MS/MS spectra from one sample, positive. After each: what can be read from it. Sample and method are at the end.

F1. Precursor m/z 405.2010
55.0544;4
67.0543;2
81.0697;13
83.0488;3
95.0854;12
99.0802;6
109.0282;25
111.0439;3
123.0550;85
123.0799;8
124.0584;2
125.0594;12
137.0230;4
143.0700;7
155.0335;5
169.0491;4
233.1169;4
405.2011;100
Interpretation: Candidate ion formulas, none certain: C21H29N2O6+ (97% of fragment height). Low-mass fragments fit 143.0700 C7H11O3+, 125.0594 C7H9O2+, 123.0799 C8H11O+, 123.0550 C6H7N2O+, 109.0282 C6H5O2+, 99.0802 C6H11O+, 95.0854 C7H11+, 81.0697 C6H9+. RT = 1.7 min

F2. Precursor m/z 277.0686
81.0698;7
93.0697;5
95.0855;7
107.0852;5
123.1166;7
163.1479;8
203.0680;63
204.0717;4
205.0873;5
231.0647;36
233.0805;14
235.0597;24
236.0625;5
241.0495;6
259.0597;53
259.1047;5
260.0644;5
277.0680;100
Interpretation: Mass differences fit C2H2O3 to 203.0680. Low-mass fragments fit 107.0852 C8H11+, 95.0855 C7H11+, 93.0697 C7H9+, 81.0698 C6H9+. RT = 3.2 min

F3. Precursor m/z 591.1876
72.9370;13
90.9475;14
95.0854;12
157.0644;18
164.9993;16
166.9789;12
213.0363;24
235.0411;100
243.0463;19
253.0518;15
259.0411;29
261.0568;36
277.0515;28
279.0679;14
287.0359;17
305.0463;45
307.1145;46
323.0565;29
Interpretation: Low-mass fragments fit 95.0854 C7H11+. RT = 2.8 min

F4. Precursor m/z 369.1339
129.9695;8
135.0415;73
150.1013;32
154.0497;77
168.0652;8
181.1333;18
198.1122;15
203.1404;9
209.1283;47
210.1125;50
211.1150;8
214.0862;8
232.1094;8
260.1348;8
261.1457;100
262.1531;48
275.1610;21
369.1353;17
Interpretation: Low-mass fragments fit 168.0652 C8H10NO3+, 154.0497 C7H8NO3+. RT = 3.6 min

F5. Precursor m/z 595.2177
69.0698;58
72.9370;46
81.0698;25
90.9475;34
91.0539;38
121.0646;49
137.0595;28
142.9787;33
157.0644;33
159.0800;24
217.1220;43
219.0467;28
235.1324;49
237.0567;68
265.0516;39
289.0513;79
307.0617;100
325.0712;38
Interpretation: Low-mass fragments fit 121.0646 C8H9O+, 91.0539 C7H7+, 81.0698 C6H9+, 69.0698 C5H9+. Often a marker: 91.0539 (benzyl or tropylium); isomers are possible. RT = 2.9 min

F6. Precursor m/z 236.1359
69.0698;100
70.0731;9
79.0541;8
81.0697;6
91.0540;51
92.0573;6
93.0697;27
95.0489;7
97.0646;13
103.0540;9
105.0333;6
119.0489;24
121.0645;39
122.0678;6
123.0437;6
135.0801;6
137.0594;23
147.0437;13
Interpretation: Composition C14H19O3+; not identified further. The selected precursor is its M+1 isotope peak. RT = 2.8 min

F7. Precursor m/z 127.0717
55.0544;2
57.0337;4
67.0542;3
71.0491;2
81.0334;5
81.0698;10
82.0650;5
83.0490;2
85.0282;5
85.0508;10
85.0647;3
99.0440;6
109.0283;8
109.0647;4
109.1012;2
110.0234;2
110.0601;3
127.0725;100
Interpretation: Unassigned. RT = 0.6 min

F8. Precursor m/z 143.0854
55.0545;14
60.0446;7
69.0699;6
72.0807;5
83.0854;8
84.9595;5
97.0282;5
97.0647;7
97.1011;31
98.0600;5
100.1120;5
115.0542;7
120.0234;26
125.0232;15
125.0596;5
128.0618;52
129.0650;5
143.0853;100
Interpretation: Assigned ions: 115.0542 C9H7+, 55.0545 C4H7+. Ion formula probably C11H11+. RT = 3.1 min

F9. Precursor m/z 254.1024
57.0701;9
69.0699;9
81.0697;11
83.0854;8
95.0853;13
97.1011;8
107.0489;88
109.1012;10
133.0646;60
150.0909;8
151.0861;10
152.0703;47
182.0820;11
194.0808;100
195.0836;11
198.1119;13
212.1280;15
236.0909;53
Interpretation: Likely formula C12H15NO5 ([M+H]+, ion C12H16NO5+). RT = 0.8 min

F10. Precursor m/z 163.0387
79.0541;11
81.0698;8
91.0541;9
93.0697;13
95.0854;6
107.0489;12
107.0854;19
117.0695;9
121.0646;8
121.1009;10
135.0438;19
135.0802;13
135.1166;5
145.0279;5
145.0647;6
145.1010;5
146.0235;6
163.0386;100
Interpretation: Mass differences fit H2O to 145.0279, CO to 135.0438. Low-mass fragments fit 107.0489 C7H7O+, 91.0541 C7H7+. Often a marker: 91.0541 (benzyl or tropylium); isomers are possible. RT = 0.2 min

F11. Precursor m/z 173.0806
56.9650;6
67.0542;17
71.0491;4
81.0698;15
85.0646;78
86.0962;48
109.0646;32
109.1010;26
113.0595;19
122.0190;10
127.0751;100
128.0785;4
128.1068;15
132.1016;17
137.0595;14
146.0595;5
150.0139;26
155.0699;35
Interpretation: Mass differences fit H2O to 155.0699, CH2O2 to 127.0751, C2H4O2 to 113.0595, CH2O2 + H2O to 109.0646. Low-mass fragments fit 155.0699 C8H11O3+, 127.0751 C7H11O2+, 113.0595 C6H9O2+, 109.0646 C7H9O+, 85.0646 C5H9O+, 81.0698 C6H9+, 67.0542 C5H7+. RT = 2.6 min

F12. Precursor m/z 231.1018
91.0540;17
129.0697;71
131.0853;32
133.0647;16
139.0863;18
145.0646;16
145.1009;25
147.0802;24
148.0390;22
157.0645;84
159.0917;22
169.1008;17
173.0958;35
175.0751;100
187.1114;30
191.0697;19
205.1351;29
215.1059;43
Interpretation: Candidate ion formulas, none certain: C14H15O3+ (79% of fragment height). Mass differences fit CO2 to 187.1114, C3H2O3 to 145.1009. Low-mass fragments fit 169.1008 C13H13+, 159.0917 C10H11N2+, 145.1009 C11H13+, 139.0863 C7H11N2O+, 131.0853 C10H11+, 129.0697 C10H9+, 91.0540 C7H7+. Often a marker: 159.0917 (tryptophan immonium), 91.0540 (benzyl or tropylium); isomers are possible. RT = 3.2 min

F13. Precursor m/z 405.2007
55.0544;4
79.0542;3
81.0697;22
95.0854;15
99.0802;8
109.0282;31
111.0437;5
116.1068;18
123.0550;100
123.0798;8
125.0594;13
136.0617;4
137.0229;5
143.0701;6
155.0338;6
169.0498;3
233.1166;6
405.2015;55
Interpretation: Candidate ion formulas, none certain: C21H29N2O6+ (97% of fragment height). Low-mass fragments fit 143.0701 C7H11O3+, 125.0594 C7H9O2+, 123.0550 C6H7N2O+, 116.1068 C6H14NO+, 109.0282 C6H5O2+, 99.0802 C6H11O+, 95.0854 C7H11+, 81.0697 C6H9+. RT = 2.7 min

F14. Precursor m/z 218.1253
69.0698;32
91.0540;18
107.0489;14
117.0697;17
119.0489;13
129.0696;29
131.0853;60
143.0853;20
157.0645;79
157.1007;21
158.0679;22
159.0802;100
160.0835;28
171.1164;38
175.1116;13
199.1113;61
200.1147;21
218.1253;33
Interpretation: Composition C14H17O2+; not identified further. The selected precursor is its M+1 isotope peak. RT = 2.9 min

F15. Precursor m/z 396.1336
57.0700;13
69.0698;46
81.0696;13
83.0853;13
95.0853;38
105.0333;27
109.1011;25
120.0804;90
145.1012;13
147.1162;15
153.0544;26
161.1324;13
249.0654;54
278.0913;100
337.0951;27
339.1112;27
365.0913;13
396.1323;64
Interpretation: Fragments: 278.0913 C16H12N3O2+, 120.0804 C8H10N+. [M+H]+ of C24H17N3O3; probably CN1C(=O)c2ccccc2-n2c(nc3ccccc3c2=O)C12OC2c1ccccc1 or a near isomer. Class: Pyrimidodiazepines. RT = 0.2 min.
Structure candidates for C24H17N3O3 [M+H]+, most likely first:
- CN1C(=O)c2ccccc2-n2c(nc3ccccc3c2=O)C12OC2c1ccccc1, p=0.42
- none of these, p=0.58

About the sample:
Species: Alternaria
Instrument: Q Exactive
Material: fungal culture extract
Extract: ethyl acetate
Time: 3 weeks
Method: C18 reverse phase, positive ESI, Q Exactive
Title: Chemical and Genetic Fungal Diversity
